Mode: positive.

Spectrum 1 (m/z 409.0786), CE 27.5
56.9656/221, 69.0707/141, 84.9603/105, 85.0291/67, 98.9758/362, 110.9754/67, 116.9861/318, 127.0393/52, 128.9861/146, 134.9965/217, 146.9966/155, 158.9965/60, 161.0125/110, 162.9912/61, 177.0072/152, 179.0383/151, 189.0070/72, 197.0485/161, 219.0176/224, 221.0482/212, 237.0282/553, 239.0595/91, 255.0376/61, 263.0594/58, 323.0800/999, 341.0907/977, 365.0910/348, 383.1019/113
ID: Probably not a sample metabolite as such: calcium adduct ion, CaC17H21O9+.

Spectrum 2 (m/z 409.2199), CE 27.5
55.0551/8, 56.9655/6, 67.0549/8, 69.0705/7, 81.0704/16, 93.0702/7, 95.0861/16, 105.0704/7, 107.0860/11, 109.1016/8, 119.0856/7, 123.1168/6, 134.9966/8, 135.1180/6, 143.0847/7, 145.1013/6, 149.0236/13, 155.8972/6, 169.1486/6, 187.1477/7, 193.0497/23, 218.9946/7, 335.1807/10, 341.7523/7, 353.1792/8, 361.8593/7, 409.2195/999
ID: Tentative composition C20H34NaO7+.
Fragment ions: 409.2195: precursor | 193.0497: C10H9O4+ | 187.1477: C14H19+ | 149.0236: C8H5O3+ | 145.1013: C11H13+ | 135.1180: C10H15+ | 123.1168: C9H15+ | 119.0856: C9H11+ | 109.1016: C8H13+ | 107.0860: C8H11+ | 105.0704: C8H9+ | 95.0861: C7H11+ | 93.0702: C7H9+ | 81.0704: C6H9+ | 69.0705: C5H9+ | 67.0549: C5H7+ | 55.0551: C4H7+

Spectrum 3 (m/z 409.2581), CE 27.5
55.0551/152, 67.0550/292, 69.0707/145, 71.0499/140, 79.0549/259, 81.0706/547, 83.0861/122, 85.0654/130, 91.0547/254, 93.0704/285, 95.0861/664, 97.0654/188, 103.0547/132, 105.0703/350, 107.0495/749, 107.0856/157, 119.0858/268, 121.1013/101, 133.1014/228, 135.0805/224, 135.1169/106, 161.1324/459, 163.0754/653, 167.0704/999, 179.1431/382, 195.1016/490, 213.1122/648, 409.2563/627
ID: Formula candidates: C23H37O6+ (82% of fragment height). If C23H37O6+: main product ions: 213.1122 C11H17O4+, 195.1016 C11H15O3+, 179.1431 C12H19O+, 167.0704 C9H11O3+, 163.0754 C10H11O2+, 161.1324 C12H17+, 135.1169 C10H15+, 135.0805 C9H11O+, 133.1014 C10H13+, 121.1013 C9H13+, 119.0858 C9H11+, 107.0856 C8H11+, 107.0495 C7H7O+, 105.0703 C8H9+, 103.0547 C8H7+, 97.0654 C6H9O+, 95.0861 C7H11+, 93.0704 C7H9+, 91.0547 C7H7+, 85.0654 C5H9O+, 83.0861 C6H11+, 81.0706 C6H9+, 79.0549 C6H7+, 71.0499 C4H7O+, 69.0707 C5H9+, 67.0550 C5H7+, 55.0551 C4H7+.

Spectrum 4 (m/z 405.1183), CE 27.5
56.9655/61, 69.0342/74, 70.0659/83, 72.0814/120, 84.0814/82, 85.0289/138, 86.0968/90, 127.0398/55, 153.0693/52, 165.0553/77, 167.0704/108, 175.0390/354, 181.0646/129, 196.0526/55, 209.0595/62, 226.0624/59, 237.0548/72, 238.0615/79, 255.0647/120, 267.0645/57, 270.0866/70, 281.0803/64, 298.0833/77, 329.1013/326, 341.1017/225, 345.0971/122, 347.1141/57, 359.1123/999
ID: Tentative composition C20H21O9+.
Fragment ions: 359.1123: C19H19O7+ (loss of CH2O2) | 347.1141: C18H19O7+ (loss of C2H2O2) | 345.0971: C18H17O7+ (loss of C2H4O2) | 237.0548: C15H9O3+ | 209.0595: C14H9O2+ | 181.0646: C13H9O+ | 175.0390: C10H7O3+ | 167.0704: C9H11O3+ | 165.0553: C9H9O3+ | 153.0693: C12H9+ | 127.0398: C6H7O3+ | 85.0289: C4H5O2+ | 69.0342: C4H5O+

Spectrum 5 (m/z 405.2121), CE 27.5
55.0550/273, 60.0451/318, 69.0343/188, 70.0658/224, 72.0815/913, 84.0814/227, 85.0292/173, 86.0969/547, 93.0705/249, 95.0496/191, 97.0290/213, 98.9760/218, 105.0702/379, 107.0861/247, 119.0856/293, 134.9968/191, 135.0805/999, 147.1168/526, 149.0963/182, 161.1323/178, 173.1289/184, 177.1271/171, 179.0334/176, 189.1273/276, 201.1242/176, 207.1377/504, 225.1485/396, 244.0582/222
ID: Precursor loses C6H12O6 to 225.1485. By mass alone: 173.1289 C8H17N2O2+, 149.0963 C10H13O+, 147.1168 C11H15+, 135.0805 C9H11O+, 119.0856 C9H11+, 107.0861 C8H11+, 105.0702 C8H9+, 97.0290 C5H5O2+, 95.0496 C6H7O+, 93.0705 C7H9+, 86.0969 C5H12N+, 84.0814 C5H10N+. Possible markers: 86.0969 (leucine or isoleucine immonium), 84.0814 (lysine or pipecolate immonium).

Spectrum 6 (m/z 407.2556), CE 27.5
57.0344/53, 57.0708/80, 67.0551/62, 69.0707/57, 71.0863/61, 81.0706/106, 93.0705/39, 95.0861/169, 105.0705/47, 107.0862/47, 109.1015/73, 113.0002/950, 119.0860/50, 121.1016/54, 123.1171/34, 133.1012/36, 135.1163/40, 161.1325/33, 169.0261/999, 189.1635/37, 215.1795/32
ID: Likely formula C20H39O6P ([M+H]+, ion C20H40O6P+).
Fragment ions: 169.0261: C4H10O5P+ | 135.1163: C10H15+ | 121.1016: C9H13+ | 119.0860: C9H11+ | 113.0002: CH6O4P+ | 109.1015: C8H13+ | 107.0862: C8H11+ | 105.0705: C8H9+ | 95.0861: C7H11+ | 81.0706: C6H9+ | 71.0863: C5H11+ | 69.0707: C5H9+ | 67.0551: C5H7+ | 57.0708: C4H9+ | 57.0344: C3H5O+
Ranked candidates: CCCCCCCCCCCCCCCC(=O)OCC1COP(=O)(OC)O1 as [M+H]+ (in silico): 16% | CCCCCCCCCCCCCCCC(=O)OCC(O)COP(=O)(O)OC as [M+H-H2O]+: 9% | other: 75%

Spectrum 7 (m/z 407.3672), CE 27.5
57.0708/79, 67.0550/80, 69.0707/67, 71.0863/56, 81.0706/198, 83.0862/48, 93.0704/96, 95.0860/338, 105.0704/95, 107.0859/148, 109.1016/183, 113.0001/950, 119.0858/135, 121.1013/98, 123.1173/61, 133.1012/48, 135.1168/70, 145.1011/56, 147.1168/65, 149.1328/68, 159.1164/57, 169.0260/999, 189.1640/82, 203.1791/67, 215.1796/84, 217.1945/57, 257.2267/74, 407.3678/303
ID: Tentative composition C30H47+. The call may need more than this one scan. Some main peaks are unassigned, so the spectrum may be mixed.

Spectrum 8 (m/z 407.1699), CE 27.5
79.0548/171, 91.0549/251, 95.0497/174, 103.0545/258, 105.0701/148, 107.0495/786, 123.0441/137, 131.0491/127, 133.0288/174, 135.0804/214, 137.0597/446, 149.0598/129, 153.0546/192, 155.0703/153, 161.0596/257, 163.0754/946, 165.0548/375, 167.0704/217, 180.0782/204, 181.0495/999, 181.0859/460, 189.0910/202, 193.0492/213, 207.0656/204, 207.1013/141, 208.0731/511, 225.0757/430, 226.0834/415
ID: Tentatively COc1cc(CCCO)ccc1OC(CO)C(=O)c1cc(OC)c(O)c(OC)c1 or a related isomer (C21H26O8, [M+H]+).
Fragment ions: 226.0834: C11H14O5+• | 225.0757: C11H13O5+ | 208.0731: C11H12O4+• | 207.1013: C12H15O3+ | 207.0656: C11H11O4+ | 193.0492: C10H9O4+ | 189.0910: C12H13O2+ | 181.0859: C10H13O3+ | 181.0495: C9H9O4+ | 180.0782: C10H12O3+• | 167.0704: C9H11O3+ | 165.0548: C9H9O3+ | 163.0754: C10H11O2+ | 161.0596: C10H9O2+ | 155.0703: C8H11O3+ | 153.0546: C8H9O3+ | 149.0598: C9H9O2+ | 137.0597: C8H9O2+ | 135.0804: C9H11O+ | 133.0288: C8H5O2+ | 131.0491: C9H7O+ | 123.0441: C7H7O2+ | 107.0495: C7H7O+ | 105.0701: C8H9+ | 103.0545: C8H7+ | 95.0497: C6H7O+ | 91.0549: C7H7+ | 79.0548: C6H7+
Ranked candidates for C21H26O8 [M+H]+: COc1cc(CCCO)ccc1OC(CO)C(=O)c1cc(OC)c(O)c(OC)c1: 38% | other: 62%

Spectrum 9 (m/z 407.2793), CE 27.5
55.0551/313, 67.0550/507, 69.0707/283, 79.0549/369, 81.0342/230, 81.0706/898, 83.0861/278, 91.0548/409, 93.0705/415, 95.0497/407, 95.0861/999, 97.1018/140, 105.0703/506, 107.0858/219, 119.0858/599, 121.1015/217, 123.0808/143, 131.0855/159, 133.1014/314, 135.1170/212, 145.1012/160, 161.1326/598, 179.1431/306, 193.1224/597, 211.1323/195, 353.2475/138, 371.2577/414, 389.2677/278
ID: Tentative composition C24H39O5+.
Fragment ions: 353.2475: C24H33O2+ (loss of 3 H2O) | 193.1224: C12H17O2+ | 179.1431: C12H19O+ | 161.1326: C12H17+ | 145.1012: C11H13+ | 135.1170: C10H15+ | 133.1014: C10H13+ | 131.0855: C10H11+ | 123.0808: C8H11O+ | 121.1015: C9H13+ | 119.0858: C9H11+ | 107.0858: C8H11+ | 105.0703: C8H9+ | 97.1018: C7H13+ | 95.0861: C7H11+ | 95.0497: C6H7O+ | 93.0705: C7H9+ | 91.0548: C7H7+ | 83.0861: C6H11+ | 81.0706: C6H9+ | 81.0342: C5H5O+ | 79.0549: C6H7+ | 69.0707: C5H9+ | 67.0550: C5H7+ | 55.0551: C4H7+

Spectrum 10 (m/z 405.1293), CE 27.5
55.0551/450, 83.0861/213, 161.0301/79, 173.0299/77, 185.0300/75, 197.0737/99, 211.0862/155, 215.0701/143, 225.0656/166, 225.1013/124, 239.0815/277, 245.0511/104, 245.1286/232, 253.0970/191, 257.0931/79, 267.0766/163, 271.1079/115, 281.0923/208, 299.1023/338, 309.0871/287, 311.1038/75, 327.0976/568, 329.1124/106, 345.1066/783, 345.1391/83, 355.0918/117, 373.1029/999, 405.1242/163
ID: Likely formula C19H20N2O8 ([M+H]+, ion C19H21N2O8+).
Fragment ions: 373.1029: C18H17N2O7+ (loss of CH4O) | 327.0976: C17H15N2O5+ (loss of C2H6O3) | 311.1038: C17H15N2O4+ (loss of C2H6O4) | 309.0871: C17H13N2O4+ (loss of C2H8O4) | 281.0923: C16H13N2O3+ | 271.1079: C15H15N2O3+ | 267.0766: C15H11N2O3+ | 257.0931: C14H13N2O3+ | 253.0970: C15H13N2O2+ | 245.1286: C14H17N2O2+ | 239.0815: C14H11N2O2+ | 225.0656: C13H9N2O2+ | 215.0701: C13H11O3+ | 211.0862: C13H11N2O+ | 185.0300: C4H9O8+ | 173.0299: C3H9O8+ | 83.0861: C6H11+ | 55.0551: C4H7+

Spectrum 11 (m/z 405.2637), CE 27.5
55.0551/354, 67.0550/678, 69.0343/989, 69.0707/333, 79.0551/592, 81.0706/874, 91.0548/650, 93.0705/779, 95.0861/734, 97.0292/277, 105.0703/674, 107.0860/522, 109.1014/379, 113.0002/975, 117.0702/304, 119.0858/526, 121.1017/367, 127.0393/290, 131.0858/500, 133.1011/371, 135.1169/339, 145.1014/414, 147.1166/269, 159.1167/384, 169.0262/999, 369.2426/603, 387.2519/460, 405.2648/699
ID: Composition C24H37O5+; not identified further.
Fragment ions: 405.2648: precursor | 369.2426: C24H33O3+ (loss of 2 H2O) | 159.1167: C12H15+ | 147.1166: C11H15+ | 145.1014: C11H13+ | 135.1169: C10H15+ | 133.1011: C10H13+ | 131.0858: C10H11+ | 127.0393: C6H7O3+ | 121.1017: C9H13+ | 119.0858: C9H11+ | 117.0702: C9H9+ | 109.1014: C8H13+ | 107.0860: C8H11+ | 105.0703: C8H9+ | 97.0292: C5H5O2+ | 95.0861: C7H11+ | 93.0705: C7H9+ | 91.0548: C7H7+ | 81.0706: C6H9+ | 79.0551: C6H7+ | 69.0707: C5H9+ | 69.0343: C4H5O+ | 67.0550: C5H7+ | 55.0551: C4H7+

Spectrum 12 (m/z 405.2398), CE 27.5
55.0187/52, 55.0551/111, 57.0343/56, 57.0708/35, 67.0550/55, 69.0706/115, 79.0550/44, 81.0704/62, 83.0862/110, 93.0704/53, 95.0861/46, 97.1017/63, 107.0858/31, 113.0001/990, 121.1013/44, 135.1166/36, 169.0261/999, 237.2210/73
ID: By mass alone: 97.1017 C7H13+, 93.0704 C7H9+, 83.0862 C6H11+, 81.0704 C6H9+. Formula candidates: C20H38O6P+ (64% of fragment height).

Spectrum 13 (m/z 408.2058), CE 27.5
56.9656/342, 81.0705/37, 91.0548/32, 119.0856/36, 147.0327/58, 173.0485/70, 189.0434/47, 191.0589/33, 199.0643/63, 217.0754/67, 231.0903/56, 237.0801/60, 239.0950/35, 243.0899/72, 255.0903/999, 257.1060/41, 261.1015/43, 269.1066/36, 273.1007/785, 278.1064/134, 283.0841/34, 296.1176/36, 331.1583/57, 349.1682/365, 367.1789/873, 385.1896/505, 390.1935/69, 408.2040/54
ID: Reads as metal adduct ion.

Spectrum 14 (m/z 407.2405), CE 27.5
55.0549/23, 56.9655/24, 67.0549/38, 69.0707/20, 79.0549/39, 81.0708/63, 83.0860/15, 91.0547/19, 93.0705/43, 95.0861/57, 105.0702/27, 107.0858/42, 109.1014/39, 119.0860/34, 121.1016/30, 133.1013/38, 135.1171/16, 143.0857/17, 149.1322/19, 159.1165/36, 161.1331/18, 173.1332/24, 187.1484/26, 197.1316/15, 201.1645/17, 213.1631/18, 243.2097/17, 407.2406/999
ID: By mass alone: 173.1332 C13H17+, 161.1331 C12H17+, 143.0857 C11H11+, 135.1171 C10H15+, 133.1013 C10H13+, 121.1016 C9H13+, 119.0860 C9H11+, 109.1014 C8H13+, 107.0858 C8H11+, 105.0702 C8H9+, 95.0861 C7H11+, 93.0705 C7H9+, 91.0547 C7H7+, 83.0860 C6H11+. Possible markers: 91.0547 (benzyl or tropylium).

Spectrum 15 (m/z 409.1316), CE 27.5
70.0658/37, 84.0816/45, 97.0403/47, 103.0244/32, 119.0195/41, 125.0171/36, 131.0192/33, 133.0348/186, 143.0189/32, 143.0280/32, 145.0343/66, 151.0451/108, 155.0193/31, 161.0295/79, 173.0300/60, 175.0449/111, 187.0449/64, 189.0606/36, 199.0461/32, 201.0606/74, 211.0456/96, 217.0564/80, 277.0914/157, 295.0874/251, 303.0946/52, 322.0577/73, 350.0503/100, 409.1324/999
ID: By mass alone: 97.0403 C4H5N2O+.

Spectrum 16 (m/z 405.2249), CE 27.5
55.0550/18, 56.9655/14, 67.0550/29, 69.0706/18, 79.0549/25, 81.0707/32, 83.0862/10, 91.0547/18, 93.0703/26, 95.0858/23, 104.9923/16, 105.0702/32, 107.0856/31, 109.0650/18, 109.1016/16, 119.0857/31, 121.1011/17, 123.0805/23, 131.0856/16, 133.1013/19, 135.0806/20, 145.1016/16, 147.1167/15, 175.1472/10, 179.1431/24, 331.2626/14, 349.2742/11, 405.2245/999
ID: By mass alone: 145.1016 C11H13+, 135.0806 C9H11O+, 133.1013 C10H13+, 131.0856 C10H11+, 123.0805 C8H11O+, 121.1011 C9H13+, 119.0857 C9H11+, 109.1016 C8H13+, 109.0650 C7H9O+, 107.0856 C8H11+, 105.0702 C8H9+, 95.0858 C7H11+, 93.0703 C7H9+, 91.0547 C7H7+, 83.0862 C6H11+. Possible markers: 91.0547 (benzyl or tropylium).

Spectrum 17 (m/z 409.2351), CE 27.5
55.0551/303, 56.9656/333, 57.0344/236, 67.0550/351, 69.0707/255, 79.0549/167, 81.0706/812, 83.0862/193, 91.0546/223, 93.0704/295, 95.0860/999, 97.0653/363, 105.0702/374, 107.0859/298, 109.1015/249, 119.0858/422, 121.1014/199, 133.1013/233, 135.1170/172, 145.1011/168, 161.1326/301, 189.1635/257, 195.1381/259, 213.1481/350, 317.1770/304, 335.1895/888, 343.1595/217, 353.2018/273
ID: Tentative composition C24H34NaO4+.
Fragment ions: 213.1481: C12H21O3+ | 195.1381: C12H19O2+ | 189.1635: C14H21+ | 161.1326: C12H17+ | 145.1011: C11H13+ | 135.1170: C10H15+ | 133.1013: C10H13+ | 121.1014: C9H13+ | 119.0858: C9H11+ | 109.1015: C8H13+ | 107.0859: C8H11+ | 105.0702: C8H9+ | 97.0653: C6H9O+ | 95.0860: C7H11+ | 93.0704: C7H9+ | 91.0546: C7H7+ | 83.0862: C6H11+ | 81.0706: C6H9+ | 79.0549: C6H7+ | 69.0707: C5H9+ | 67.0550: C5H7+ | 57.0344: C3H5O+ | 55.0551: C4H7+
Ranked candidates for C24H34O4 [M+Na]+: Bufalin, CC12CCC(O)CC1CCC1C2CCC2(C)C(c3ccc(=O)oc3)CCC12O: 26% | other: 74%

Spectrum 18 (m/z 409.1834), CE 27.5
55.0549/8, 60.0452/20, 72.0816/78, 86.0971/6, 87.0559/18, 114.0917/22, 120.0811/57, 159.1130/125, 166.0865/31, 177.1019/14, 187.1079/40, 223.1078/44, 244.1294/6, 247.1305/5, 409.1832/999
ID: By mass alone: 159.1130 C7H15N2O2+, 120.0811 C8H10N+, 114.0917 C6H12NO+, 87.0559 C3H7N2O+. Possible markers: 120.0811 (phenylalanine immonium).

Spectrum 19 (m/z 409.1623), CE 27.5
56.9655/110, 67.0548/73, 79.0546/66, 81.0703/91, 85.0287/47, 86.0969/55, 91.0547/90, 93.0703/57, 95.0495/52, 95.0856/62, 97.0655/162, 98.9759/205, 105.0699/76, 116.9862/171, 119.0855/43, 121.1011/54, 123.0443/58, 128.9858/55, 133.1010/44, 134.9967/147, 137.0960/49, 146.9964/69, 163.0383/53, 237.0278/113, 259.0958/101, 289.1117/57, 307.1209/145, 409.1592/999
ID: By mass alone: 137.0960 C9H13O+, 133.1010 C10H13+, 123.0443 C7H7O2+, 121.1011 C9H13+, 119.0855 C9H11+, 105.0699 C8H9+, 97.0655 C6H9O+, 95.0856 C7H11+, 95.0495 C6H7O+, 93.0703 C7H9+, 91.0547 C7H7+, 86.0969 C5H12N+, 85.0287 C4H5O2+, 81.0703 C6H9+, 79.0546 C6H7+, 67.0548 C5H7+. Possible markers: 91.0547 (benzyl or tropylium), 86.0969 (leucine or isoleucine immonium).

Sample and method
Source given for the study: Taraxacum mongolicum
MS platform: Q Exactive
Data set: Reference metabolome of Taraxacum mongolicum, several tissues, redundant spectra removed
